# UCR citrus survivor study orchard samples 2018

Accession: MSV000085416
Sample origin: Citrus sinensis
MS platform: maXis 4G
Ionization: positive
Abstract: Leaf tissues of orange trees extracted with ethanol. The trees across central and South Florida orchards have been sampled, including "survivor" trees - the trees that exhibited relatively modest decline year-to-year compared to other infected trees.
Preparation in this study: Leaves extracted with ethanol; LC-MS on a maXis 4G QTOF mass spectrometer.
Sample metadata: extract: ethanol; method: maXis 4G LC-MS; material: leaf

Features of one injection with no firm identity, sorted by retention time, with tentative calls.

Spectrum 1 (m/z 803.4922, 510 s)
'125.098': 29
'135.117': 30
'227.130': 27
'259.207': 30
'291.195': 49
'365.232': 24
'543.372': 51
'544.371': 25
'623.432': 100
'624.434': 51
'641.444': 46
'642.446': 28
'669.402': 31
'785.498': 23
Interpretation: Best ion formula, uncertain: C43H72NaO12+.
Annotated peaks: m/z 135.117 C10H15+ | m/z 291.195 C18H27O3+ | m/z 365.232 C21H33O5+ | m/z 543.372 C26H55O11+ | m/z 544.371 C31H53NaO6+• | m/z 624.434 C37H61NaO6+• | m/z 641.444 C39H61O7+ (C4H11NaO5 lost) | m/z 642.446 C37H63NaO7+•

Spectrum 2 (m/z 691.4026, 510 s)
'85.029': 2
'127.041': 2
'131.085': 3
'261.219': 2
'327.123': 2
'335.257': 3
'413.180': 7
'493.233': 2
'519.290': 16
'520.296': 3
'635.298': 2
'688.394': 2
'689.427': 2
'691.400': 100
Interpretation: Best ion formula, uncertain: C36H60NaO11+. This scan alone may not settle the call.

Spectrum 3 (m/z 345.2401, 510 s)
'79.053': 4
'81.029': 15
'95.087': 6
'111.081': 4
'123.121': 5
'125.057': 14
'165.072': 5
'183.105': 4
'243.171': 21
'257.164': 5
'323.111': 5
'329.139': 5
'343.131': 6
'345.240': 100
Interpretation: Best ion formula, uncertain: C20H34NaO3+.

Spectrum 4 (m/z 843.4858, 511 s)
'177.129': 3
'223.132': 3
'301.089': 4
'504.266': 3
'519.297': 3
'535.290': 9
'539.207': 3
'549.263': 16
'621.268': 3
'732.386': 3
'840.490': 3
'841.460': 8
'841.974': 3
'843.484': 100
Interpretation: Best ion formula, uncertain: C45H72NaO13+. This scan alone may not settle the call.

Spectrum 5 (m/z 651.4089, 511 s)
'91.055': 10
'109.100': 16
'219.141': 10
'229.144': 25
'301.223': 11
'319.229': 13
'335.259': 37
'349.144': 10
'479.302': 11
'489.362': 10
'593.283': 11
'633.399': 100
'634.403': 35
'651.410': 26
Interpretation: Best ion formula, uncertain: C36H59O10+. This scan alone may not settle the call.
Candidates for C36H58O10 [M+H]+, with the chance of each: Reedsmycin D, CCC(C)C1OC(=O)C=CC=CC=CC=CC=CCC(O)CC(O)CC(O)CC(O)CC(O)CC(O)CC(O)CC(O)C=CC1C 22% | other 78%
Annotated peaks: m/z 91.055 C7H7+ | m/z 229.144 C12H21O4+ | m/z 335.259 C21H35O3+ | m/z 349.144 C22H21O4+ | m/z 479.302 C27H43O7+ (C9H16O3 lost) | m/z 633.399 C36H57O9+ (H2O lost) | m/z 651.410 precursor

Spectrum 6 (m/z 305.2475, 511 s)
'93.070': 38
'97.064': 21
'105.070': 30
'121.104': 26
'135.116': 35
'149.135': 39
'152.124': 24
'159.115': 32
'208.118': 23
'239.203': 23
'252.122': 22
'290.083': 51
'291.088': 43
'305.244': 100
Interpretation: By mass alone: 135.116 C10H15+, 105.070 C8H9+, 93.070 C7H9+. Formula: undetermined. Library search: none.

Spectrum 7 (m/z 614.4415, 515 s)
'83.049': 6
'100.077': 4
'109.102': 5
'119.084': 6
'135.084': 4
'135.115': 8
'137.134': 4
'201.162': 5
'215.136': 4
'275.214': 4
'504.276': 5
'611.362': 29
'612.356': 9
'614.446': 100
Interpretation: By mass alone: 109.102 C8H13+, 83.049 C5H7O+. Formula: undetermined. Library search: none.

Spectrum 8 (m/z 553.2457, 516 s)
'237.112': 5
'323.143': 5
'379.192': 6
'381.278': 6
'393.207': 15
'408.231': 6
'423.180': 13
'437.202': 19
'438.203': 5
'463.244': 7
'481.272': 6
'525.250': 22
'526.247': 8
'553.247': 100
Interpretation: Losses from the precursor: CO to 525.250. Formula: undetermined. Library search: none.

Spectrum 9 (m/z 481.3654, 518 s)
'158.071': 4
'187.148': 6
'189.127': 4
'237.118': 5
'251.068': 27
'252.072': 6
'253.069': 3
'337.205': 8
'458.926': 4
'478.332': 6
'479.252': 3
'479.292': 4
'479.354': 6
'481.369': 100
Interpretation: By mass alone: 158.071 C9H8N3+. Formula: undetermined. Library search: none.

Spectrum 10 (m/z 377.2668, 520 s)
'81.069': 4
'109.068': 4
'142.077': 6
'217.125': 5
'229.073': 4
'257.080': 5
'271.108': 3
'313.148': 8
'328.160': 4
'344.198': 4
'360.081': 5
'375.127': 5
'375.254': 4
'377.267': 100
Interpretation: Ion formula C21H38NaO4+; adduct and structure open. This ion alone may not settle the call.

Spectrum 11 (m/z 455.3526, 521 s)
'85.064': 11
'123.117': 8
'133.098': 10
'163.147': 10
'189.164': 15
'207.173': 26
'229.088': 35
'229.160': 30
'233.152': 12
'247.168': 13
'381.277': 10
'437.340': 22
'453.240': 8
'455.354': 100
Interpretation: Ion formula C30H47O3+; adduct and structure open.

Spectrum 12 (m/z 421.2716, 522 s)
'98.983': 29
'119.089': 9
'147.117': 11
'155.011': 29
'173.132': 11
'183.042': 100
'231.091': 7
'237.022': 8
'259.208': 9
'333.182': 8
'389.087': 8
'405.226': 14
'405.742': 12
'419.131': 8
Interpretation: Best ion formula, uncertain: C21H42O6P+.
Candidates for C21H41O6P [M+H]+, with the chance of each: CCCCCCCCCCCCCCCC(=O)OC=CCOP(=O)(O)OCC 14% | other 86%
Annotated peaks: m/z 147.117 C11H15+ | m/z 155.011 C3H8O5P+ | m/z 173.132 C13H17+ | m/z 183.042 C5H12O5P+ | m/z 333.182 C16H30O5P+ (C5H12O lost)

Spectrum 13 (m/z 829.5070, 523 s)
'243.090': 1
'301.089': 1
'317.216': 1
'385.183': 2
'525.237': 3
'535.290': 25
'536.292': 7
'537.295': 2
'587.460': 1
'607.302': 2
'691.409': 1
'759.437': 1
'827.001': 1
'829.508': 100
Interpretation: Best ion formula, uncertain: C45H74NaO12+. This scan alone may not settle the call.
Annotated peaks: m/z 301.089 C11H18NaO8+ | m/z 385.183 C17H30NaO8+ | m/z 535.290 C29H43O9+ | m/z 829.508 precursor

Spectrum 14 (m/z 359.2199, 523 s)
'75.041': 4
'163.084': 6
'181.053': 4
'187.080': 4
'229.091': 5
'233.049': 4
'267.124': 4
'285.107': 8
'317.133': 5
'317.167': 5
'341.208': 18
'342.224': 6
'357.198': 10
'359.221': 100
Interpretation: Best ion formula, uncertain: C20H32NaO4+.

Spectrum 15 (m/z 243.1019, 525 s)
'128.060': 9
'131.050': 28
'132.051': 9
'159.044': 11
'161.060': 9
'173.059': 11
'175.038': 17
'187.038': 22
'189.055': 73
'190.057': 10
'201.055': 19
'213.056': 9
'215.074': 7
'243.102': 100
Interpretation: Ion formula C15H15O3+; adduct and structure open. This scan alone may not settle the call.
Candidates, with the chance of each: Auraptenol, C=C(C)C(O)Cc1c(OC)ccc2ccc(=O)oc12 as [M+H-H2O]+ 19% | Meranzin, COc1ccc2ccc(=O)oc2c1CC(O)C(C)(C)O as [M+H-2H2O]+ 4% | other 77%
Annotated peaks: m/z 131.050 C9H7O+ (C6H8O2 lost) | m/z 159.044 C10H7O2+ (C5H8O lost) | m/z 161.060 C10H9O2+ (C5H6O lost) | m/z 175.038 C10H7O3+ (C5H8 lost) | m/z 189.055 C11H9O3+ (C4H6 lost) | m/z 201.055 C12H9O3+ (C3H6 lost) | m/z 243.102 precursor
